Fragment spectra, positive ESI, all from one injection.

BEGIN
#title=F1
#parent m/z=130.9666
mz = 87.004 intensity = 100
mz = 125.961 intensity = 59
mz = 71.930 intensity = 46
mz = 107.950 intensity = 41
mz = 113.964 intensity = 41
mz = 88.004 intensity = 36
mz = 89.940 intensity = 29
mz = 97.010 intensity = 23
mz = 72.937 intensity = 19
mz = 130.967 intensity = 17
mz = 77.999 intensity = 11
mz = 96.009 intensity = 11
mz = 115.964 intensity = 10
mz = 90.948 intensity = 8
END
Likely iron adduct ion: FeC2H5NO2+. (p = 0.97). Retention time: 138 s.

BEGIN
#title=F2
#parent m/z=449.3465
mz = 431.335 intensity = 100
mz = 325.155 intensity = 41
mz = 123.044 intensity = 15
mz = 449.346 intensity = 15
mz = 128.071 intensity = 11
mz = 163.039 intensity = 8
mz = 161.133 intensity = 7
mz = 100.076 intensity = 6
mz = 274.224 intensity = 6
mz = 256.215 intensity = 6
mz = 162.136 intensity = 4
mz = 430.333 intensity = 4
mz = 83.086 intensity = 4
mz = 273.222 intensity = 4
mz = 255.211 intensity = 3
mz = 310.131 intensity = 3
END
Ion formula probably C27H46NO4+. The selected precursor is its M+1 isotope peak. Retention time: 143 s.

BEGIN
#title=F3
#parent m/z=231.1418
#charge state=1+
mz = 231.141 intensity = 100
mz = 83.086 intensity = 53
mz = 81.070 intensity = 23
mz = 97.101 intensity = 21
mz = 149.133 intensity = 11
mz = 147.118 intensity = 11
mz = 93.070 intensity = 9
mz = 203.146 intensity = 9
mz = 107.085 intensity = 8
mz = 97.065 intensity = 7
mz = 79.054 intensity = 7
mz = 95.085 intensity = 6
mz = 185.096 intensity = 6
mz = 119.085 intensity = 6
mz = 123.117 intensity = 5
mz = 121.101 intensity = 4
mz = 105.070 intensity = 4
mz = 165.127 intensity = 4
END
Losses from the precursor: CO to 203.146. Ranked ion formulas (unconfirmed): C12H23O2S+ 0.78. Under C12H23O2S+: main product ions: 203.146 C11H23OS+, 165.127 C11H17O+, 149.133 C11H17+, 147.118 C11H15+, 123.117 C9H15+, 119.085 C9H11+, 107.085 C8H11+, 105.070 C8H9+, 97.101 C7H13+, 97.065 C6H9O+, 95.085 C7H11+, 93.070 C7H9+, 83.086 C6H11+, 81.070 C6H9+, 79.054 C6H7+. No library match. Retention time: 144 s.

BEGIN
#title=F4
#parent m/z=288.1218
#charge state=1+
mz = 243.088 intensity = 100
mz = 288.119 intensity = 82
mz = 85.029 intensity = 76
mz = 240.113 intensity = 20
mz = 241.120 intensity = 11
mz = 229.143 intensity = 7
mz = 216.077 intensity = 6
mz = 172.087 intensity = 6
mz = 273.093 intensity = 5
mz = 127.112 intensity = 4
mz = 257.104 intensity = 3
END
By mass alone: 172.087 C10H10N3+, 85.029 C4H5O2+. No formula scored well. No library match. Retention time: 145 s.

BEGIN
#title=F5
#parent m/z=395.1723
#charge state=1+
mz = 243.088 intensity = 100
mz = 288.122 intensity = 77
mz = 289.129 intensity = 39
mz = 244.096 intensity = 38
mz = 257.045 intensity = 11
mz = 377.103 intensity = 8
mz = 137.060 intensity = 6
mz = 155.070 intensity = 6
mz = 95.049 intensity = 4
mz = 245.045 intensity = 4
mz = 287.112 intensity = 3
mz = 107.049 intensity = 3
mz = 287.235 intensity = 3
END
Ion formula probably C21H23N4O4+. (p = 0.53). Retention time: 146 s.
Peak assignments: 95.049: C6H7O+ | 137.060: C8H9O2+ | 155.070: C8H11O3+ | 243.088: C12H11N4O2+ | 244.096: C12H12N4O2+• | 288.122: C14H16N4O3+• | 289.129: C14H17N4O3+

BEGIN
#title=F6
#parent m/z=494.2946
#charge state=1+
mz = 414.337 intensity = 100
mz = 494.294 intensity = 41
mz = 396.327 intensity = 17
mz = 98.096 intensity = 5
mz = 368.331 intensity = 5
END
Ion C27H44NO5S+, likely [M+H]+ of C27H43NO5S; structure open. (p = 0.76). Retention time: 149 s.
Peak assignments: 98.096: C6H12N+ | 368.331: C26H42N+ | 396.327: C27H42NO+ (loss of H2O4S) | 414.337: C27H44NO2+ (loss of SO3) | 494.294: C27H44NO5S+ precursor
Ranked candidates for C27H43NO5S [M+H]+: 10% CC1CCC2C(C)C3CCC4C(CC5C4CC(=O)C4CC(OS(=O)(=O)O)CCC45C)C3CN2C1 (in silico) | 3% CC1CCC2C(C)C3CCC4C(CC5C4CC(OS(=O)(=O)O)C4CC(=O)CCC45C)C3CN2C1 (in silico) | 87% none of these

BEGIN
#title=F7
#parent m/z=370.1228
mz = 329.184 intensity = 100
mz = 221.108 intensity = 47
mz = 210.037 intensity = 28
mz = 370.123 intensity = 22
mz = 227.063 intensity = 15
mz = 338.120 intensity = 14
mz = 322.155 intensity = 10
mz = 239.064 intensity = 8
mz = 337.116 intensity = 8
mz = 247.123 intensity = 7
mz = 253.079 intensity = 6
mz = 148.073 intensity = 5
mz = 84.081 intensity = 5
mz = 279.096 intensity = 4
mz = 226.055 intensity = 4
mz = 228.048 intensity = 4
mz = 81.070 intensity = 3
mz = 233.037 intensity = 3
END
Composition C19H20N3O3S+; not identified further. A better scan would help confirm this. Much of the strong signal is not assigned to this ion. Retention time: 151 s.

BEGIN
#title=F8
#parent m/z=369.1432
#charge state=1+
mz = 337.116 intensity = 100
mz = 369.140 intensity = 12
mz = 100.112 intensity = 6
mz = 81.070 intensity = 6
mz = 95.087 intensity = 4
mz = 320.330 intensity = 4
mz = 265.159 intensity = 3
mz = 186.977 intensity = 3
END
Losses from the precursor: CH4O to 337.116. By mass alone: 100.112 C6H14N+, 81.070 C6H9+. No formula scored well. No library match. Retention time: 152 s.

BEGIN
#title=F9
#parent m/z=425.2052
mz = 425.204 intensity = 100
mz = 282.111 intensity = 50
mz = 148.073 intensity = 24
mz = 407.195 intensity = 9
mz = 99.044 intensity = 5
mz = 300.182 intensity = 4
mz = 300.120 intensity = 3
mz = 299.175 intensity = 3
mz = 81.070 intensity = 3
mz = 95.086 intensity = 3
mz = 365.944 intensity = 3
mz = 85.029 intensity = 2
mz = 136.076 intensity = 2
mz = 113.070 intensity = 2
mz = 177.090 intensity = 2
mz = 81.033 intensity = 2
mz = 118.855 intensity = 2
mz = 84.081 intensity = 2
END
Ion formula probably C22H30N2NaO5+. A better scan would help confirm this. (p = 0.89). Retention time: 152 s.
Peak assignments: 81.033: C5H5O+ | 81.070: C6H9+ | 85.029: C4H5O2+ | 95.086: C7H11+ | 99.044: C5H7O2+ | 113.070: C5H9N2O+ | 136.076: C8H10NO+ | 148.073: C7H11NNaO+ | 177.090: C9H14NaO2+ | 282.111: C15H17NNaO3+ | 299.175: C18H23N2O2+ | 300.120: C15H19NNaO4+ | 407.195: C22H28N2NaO4+ (loss of H2O) | 425.204: C22H30N2NaO5+ precursor

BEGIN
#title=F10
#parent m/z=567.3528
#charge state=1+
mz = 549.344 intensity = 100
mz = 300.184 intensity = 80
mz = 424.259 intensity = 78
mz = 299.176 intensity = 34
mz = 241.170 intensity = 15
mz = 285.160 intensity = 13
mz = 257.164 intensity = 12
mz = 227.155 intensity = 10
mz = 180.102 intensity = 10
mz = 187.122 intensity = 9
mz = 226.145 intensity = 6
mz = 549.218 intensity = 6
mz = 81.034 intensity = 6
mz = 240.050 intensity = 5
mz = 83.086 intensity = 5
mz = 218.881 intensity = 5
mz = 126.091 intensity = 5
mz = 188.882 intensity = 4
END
Ion C32H47N4O5+, likely [M+H]+ of C32H46N4O5; structure open. (p = 0.71). Retention time: 153 s.
Peak assignments: 81.034: C5H5O+ | 83.086: C6H11+ | 126.091: C7H12NO+ | 180.102: C10H14NO2+ | 187.122: C12H15N2+ | 226.145: C12H20NO3+ | 227.155: C15H19N2+ | 241.170: C16H21N2+ | 285.160: C17H21N2O2+ | 299.176: C18H23N2O2+ | 300.184: C18H24N2O2+• | 424.259: C25H34N3O3+ | 549.344: C32H45N4O4+ (loss of H2O)

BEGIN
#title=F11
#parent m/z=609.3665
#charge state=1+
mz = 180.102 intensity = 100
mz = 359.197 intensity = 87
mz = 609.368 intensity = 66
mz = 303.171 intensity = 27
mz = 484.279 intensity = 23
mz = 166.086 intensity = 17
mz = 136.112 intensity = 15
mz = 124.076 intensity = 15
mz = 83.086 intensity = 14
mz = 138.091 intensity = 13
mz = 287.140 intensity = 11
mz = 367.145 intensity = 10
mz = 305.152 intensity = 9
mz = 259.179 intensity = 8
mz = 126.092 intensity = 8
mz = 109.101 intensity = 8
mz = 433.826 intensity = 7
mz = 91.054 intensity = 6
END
Ion formula probably C34H49N4O6+. (p = 0.73). Retention time: 156 s.
Peak assignments: 83.086: C6H11+ | 91.054: C7H7+ | 109.101: C8H13+ | 124.076: C7H10NO+ | 126.092: C7H12NO+ | 136.112: C9H14N+ | 138.091: C8H12NO+ | 166.086: C9H12NO2+ | 180.102: C10H14NO2+ | 287.140: C16H19N2O3+ | 303.171: C17H23N2O3+ | 359.197: C20H27N2O4+ | 609.368: C34H49N4O6+ precursor
Ranked candidates for C34H48N4O6 [M+H]+: 15% CCC1C(=O)NC(C(C)C2=NC(=Cc3[nH]c(CC4NC(=O)C(C)C4CC)c(C)c3CCC(=O)O)C(CCC(=O)O)=C2C)C1C | 4% CCC1=C(C)C(Cc2[nH]c(CC3N=C(CC4NC(=O)C(C)C4CC)C(C)=C3CCC(=O)O)c(CCC(=O)OC)c2C)NC1=O (in silico) | 81% none of these

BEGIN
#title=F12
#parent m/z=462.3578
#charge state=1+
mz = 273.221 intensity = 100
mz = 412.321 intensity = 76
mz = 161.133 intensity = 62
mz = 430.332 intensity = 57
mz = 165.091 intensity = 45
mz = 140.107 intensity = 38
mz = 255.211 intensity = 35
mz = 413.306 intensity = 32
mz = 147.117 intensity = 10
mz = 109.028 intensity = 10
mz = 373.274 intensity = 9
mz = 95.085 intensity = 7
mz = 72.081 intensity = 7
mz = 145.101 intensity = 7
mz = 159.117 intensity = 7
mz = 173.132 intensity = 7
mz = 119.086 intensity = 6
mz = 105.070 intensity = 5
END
Ion C28H48NO4+, likely [M+H]+ of C28H47NO4; structure open. (p = 0.81). Retention time: 159 s.
Peak assignments: 72.081: C4H10N+ | 95.085: C7H11+ | 105.070: C8H9+ | 109.028: C6H5O2+ | 119.086: C9H11+ | 140.107: C8H14NO+ | 145.101: C11H13+ | 147.117: C11H15+ | 159.117: C12H15+ | 161.133: C12H17+ | 165.091: C10H13O2+ | 173.132: C13H17+ | 255.211: C19H27+ | 273.221: C19H29O+ | 373.274: C24H37O3+ (loss of C4H11NO) | 412.321: C27H42NO2+ (loss of CH6O2) | 413.306: C27H41O3+ (loss of CH7NO) | 430.332: C27H44NO3+ (loss of CH4O)

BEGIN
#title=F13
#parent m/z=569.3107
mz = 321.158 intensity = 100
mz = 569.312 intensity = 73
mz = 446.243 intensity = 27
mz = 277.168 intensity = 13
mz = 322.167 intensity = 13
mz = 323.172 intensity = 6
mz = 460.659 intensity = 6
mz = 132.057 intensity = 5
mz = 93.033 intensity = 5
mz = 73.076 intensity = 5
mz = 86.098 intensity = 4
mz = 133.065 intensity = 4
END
Ion C32H42N4NaO4+, likely [M+Na]+ of C32H42N4O4; structure open. This ion alone may not settle the call. (p = 0.75). Retention time: 159 s.
Peak assignments: 73.076: C3H9N2+ | 93.033: C6H5O+ | 132.057: C7H6N3+ | 133.065: C9H9O+ | 277.168: C17H22N2Na+ | 321.158: C18H22N2NaO2+ | 322.167: C18H23N2NaO2+• | 569.312: C32H42N4NaO4+ precursor

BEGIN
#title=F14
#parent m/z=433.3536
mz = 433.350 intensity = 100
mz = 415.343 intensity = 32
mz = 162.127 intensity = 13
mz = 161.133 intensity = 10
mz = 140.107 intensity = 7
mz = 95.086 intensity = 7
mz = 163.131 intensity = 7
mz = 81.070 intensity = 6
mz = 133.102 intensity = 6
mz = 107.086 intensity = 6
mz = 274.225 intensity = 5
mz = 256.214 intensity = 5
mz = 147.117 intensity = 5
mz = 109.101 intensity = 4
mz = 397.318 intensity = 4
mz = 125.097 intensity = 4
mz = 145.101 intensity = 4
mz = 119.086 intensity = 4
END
Losses from the precursor: H2O to 415.343. By mass alone: 161.133 C12H17+, 147.117 C11H15+, 145.101 C11H13+, 140.107 C8H14NO+, 133.102 C10H13+, 119.086 C9H11+, 109.101 C8H13+, 107.086 C8H11+, 95.086 C7H11+, 81.070 C6H9+. No formula scored well. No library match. Retention time: 167 s.

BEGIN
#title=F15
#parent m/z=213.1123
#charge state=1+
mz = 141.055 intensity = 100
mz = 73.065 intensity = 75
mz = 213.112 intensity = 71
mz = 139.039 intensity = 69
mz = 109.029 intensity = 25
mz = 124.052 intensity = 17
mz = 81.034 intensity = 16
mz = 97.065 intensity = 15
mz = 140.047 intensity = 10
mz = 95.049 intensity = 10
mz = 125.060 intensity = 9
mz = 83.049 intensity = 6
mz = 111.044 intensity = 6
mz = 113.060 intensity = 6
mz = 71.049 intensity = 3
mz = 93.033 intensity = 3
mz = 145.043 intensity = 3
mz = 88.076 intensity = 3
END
Ion C11H17O4+, likely [M+H]+ of C11H16O4; structure open. (p = 0.84). Retention time: 171 s.
Peak assignments: 73.065: C4H9O+ | 81.034: C5H5O+ | 83.049: C5H7O+ | 95.049: C6H7O+ | 97.065: C6H9O+ | 109.029: C6H5O2+ | 111.044: C6H7O2+ | 113.060: C6H9O2+ | 124.052: C7H8O2+• | 125.060: C7H9O2+ (loss of C4H8O2) | 139.039: C7H7O3+ (loss of C4H10O) | 141.055: C7H9O3+ (loss of C4H8O) | 213.112: C11H17O4+ precursor

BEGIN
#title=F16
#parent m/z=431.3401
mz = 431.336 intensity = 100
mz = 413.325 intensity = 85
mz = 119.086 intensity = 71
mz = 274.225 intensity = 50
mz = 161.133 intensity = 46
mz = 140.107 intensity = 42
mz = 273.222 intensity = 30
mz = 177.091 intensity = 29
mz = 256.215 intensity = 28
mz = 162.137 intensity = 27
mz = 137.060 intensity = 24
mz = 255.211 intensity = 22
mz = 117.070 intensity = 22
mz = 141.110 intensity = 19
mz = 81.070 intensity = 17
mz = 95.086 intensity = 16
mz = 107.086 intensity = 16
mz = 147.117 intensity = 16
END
By mass alone: 161.133 C12H17+, 147.117 C11H15+, 140.107 C8H14NO+, 137.060 C8H9O2+, 119.086 C9H11+, 117.070 C9H9+, 107.086 C8H11+, 95.086 C7H11+, 81.070 C6H9+. No formula scored well. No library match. Retention time: 179 s.

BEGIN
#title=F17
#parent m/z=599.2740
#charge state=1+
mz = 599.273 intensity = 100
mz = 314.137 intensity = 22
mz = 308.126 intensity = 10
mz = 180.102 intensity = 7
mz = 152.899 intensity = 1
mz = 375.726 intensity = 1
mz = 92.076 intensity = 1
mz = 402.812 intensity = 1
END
Ion C33H40N2NaO7+, likely [M+Na]+ of C33H40N2O7; structure open. This ion alone may not settle the call. (p = 0.71). Retention time: 183 s.
Peak assignments: 180.102: C10H14NO2+ | 308.126: C17H19NNaO3+ | 314.137: C16H21NNaO4+ | 599.273: C33H40N2NaO7+ precursor

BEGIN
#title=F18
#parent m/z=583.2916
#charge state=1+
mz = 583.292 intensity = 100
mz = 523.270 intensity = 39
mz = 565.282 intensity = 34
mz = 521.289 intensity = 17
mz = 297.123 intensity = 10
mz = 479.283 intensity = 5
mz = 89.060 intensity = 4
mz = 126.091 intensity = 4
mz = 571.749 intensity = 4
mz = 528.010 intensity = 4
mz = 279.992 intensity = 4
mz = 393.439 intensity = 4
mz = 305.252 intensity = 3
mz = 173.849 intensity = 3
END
Ion C34H39N4O5+, likely [M+H]+ of C34H38N4O5; structure open. Class: Tetrapyrroles and derivatives. (p = 0.83). Retention time: 189 s.
Peak assignments: 126.091: C7H12NO+ | 297.123: C17H17N2O3+ | 479.283: C33H37NO2+• | 523.270: C32H35N4O3+ (loss of C2H4O2) | 565.282: C34H37N4O4+ (loss of H2O) | 583.292: C34H39N4O5+ precursor

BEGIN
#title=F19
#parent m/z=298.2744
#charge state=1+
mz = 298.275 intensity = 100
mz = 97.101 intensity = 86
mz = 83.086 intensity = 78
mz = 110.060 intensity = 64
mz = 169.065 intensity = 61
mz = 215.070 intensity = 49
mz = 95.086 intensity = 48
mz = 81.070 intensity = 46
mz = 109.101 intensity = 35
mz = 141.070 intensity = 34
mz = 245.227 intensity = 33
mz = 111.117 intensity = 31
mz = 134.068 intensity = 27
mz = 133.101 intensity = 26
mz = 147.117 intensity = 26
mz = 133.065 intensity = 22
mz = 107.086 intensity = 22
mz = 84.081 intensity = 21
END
Ion formula probably C18H36NO2+. (p = 0.84). Retention time: 194 s.
Peak assignments: 81.070: C6H9+ | 83.086: C6H11+ | 84.081: C5H10N+ | 95.086: C7H11+ | 97.101: C7H13+ | 107.086: C8H11+ | 109.101: C8H13+ | 110.060: C6H8NO+ | 111.117: C8H15+ | 133.101: C10H13+ | 147.117: C11H15+ | 245.227: C18H29+ (loss of 2 H2O + NH3) | 298.275: C18H36NO2+ precursor

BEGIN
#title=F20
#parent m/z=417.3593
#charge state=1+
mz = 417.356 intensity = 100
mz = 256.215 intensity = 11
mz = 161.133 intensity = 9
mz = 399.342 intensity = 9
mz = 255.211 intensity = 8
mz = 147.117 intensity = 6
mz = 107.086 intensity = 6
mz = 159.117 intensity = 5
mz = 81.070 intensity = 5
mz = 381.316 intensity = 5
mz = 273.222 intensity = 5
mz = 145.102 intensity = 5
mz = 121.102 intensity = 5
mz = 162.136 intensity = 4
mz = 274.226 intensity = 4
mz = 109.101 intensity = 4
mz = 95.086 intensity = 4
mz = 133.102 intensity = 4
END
By mass alone: 161.133 C12H17+, 159.117 C12H15+, 147.117 C11H15+, 145.102 C11H13+, 133.102 C10H13+, 109.101 C8H13+, 107.086 C8H11+, 95.086 C7H11+, 81.070 C6H9+. No formula scored well. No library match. Retention time: 204 s.

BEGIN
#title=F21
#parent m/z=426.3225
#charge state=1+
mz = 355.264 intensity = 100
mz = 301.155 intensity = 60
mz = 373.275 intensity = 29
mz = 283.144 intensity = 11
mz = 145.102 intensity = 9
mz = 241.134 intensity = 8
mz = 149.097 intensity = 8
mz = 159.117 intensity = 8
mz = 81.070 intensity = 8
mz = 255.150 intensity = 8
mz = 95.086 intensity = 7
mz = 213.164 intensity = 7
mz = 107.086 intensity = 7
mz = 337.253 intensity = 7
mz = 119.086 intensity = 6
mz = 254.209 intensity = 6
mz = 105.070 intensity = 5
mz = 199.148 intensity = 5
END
Ion C24H44NO5+, likely [M+NH4]+ of C24H40O5; structure open. (p = 0.95). Retention time: 205 s.
Peak assignments: 81.070: C6H9+ | 95.086: C7H11+ | 105.070: C8H9+ | 107.086: C8H11+ | 119.086: C9H11+ | 145.102: C11H13+ | 149.097: C10H13O+ | 159.117: C12H15+ | 199.148: C15H19+ | 213.164: C16H21+ | 337.253: C24H33O+ (loss of H11NO4) | 355.264: C24H35O2+ (loss of H9NO3) | 373.275: C24H37O3+ (loss of 2 H2O + NH3)
Ranked candidates for C24H40O5 [M+NH4]+: 8% Muricholic acid, CC(CCC(=O)O)C1CCC2C3C(O)C(O)C4CC(O)CCC4(C)C3CCC12C | 7% CC(CCC(=O)O)C1CCC2C3C(O)CC4CC(O)CCC4(C)C3C(O)CC12C | 5% CC(CCC(=O)O)C1C(O)CC2C3C(O)CC4CCCCC4(C)C3CC(O)C21C | 4% 6a,12a-Dihydroxylithocholic acid, CC(CCC(=O)O)C1CCC2C3CC(O)C4CC(O)CCC4(C)C3CC(O)C12C | 4% avicholic acid, CC(CCC(=O)O)C1C(O)CC2C3C(O)CC4CC(O)CCC4(C)C3CCC21C | 72% none of these

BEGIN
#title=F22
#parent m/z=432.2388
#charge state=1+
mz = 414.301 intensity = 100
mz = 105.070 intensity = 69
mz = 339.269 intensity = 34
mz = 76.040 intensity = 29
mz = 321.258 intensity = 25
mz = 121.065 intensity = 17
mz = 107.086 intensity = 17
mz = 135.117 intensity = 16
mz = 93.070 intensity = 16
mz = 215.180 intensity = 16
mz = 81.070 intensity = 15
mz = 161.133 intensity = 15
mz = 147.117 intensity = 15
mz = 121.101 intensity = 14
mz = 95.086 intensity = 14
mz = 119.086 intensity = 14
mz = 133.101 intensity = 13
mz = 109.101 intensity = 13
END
By mass alone: 161.133 C12H17+, 147.117 C11H15+, 135.117 C10H15+, 133.101 C10H13+, 121.065 C8H9O+, 119.086 C9H11+, 109.101 C8H13+, 107.086 C8H11+, 105.070 C8H9+, 95.086 C7H11+, 93.070 C7H9+, 81.070 C6H9+, 76.040 C2H6NO2+. No formula scored well. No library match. Retention time: 214 s.

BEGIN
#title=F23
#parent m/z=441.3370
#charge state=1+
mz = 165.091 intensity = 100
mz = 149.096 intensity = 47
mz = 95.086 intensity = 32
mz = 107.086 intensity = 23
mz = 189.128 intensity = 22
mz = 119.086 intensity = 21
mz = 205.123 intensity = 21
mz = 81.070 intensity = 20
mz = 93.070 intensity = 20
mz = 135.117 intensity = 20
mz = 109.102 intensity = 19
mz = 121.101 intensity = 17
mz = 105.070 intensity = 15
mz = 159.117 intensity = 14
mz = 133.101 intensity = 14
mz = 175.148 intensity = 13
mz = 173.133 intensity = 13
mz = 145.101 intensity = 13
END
[M+H]+ of C29H44O3; a weak lead is 13'-hydroxy-alpha-tocotrienol, CC(=CCCC(C)=CCCC(C)=CCCC1(C)CCc2c(C)c(O)c(C)c(C)c2O1)CO or something close to it. (p = 0.51). Retention time: 219 s.
Peak assignments: 81.070: C6H9+ | 93.070: C7H9+ | 95.086: C7H11+ | 105.070: C8H9+ | 107.086: C8H11+ | 109.102: C8H13+ | 119.086: C9H11+ | 133.101: C10H13+ | 135.117: C10H15+ | 145.101: C11H13+ | 149.096: C10H13O+ | 159.117: C12H15+ | 165.091: C10H13O2+ | 173.133: C13H17+ | 175.148: C13H19+ | 189.128: C13H17O+ | 205.123: C13H17O2+
Ranked candidates for C29H44O3 [M+H]+: 17% 13'-hydroxy-alpha-tocotrienol, CC(=CCCC(C)=CCCC(C)=CCCC1(C)CCc2c(C)c(O)c(C)c(C)c2O1)CO | 6% Vatiquinone, CC(C)=CCCC(C)=CCCC(C)=CCCC(C)(O)CCC1=C(C)C(=O)C(C)=C(C)C1=O | 77% none of these

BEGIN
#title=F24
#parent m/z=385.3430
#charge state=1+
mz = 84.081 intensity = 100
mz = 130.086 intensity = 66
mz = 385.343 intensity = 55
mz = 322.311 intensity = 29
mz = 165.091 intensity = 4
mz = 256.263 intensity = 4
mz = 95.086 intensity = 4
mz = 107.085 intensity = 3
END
Ion C22H45N2O3+, likely [M+H]+ of C22H44N2O3; structure open. (p = 0.95). Retention time: 231 s.
Peak assignments: 84.081: C5H10N+ | 130.086: C6H12NO2+ | 322.311: C21H40NO+ (loss of CH5NO2) | 385.343: C22H45N2O3+ precursor
Ranked candidates for C22H44N2O3 [M+H]+: 18% 2-amino-6-(hexadecanoylamino)hexanoic acid, CCCCCCCCCCCCCCCC(=O)NCCCCC(N)C(=O)O | 12% Lys-C16:0, CCCCCCCCCCCCCCCC(=O)NC(CCCCN)C(=O)O | 70% none of these

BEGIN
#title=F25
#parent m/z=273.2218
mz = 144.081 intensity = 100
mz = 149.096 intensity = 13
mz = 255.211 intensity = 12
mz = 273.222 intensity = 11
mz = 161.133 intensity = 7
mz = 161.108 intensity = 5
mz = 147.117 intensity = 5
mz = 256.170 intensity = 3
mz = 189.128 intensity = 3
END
Composition C19H29O+; not identified further. Much of the strong signal is not assigned to this ion. Retention time: 236 s.

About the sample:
Listed for the study as a whole: Homo sapiens, Solanum lycopersicum
Acquired on: Q Exactive
Material: mixture of extracts
Extract: 70/30 methanol/water, SPE
Group: mixture percent fecal 1_fecal 2_tomato_serum: 0_50_0_50
Method: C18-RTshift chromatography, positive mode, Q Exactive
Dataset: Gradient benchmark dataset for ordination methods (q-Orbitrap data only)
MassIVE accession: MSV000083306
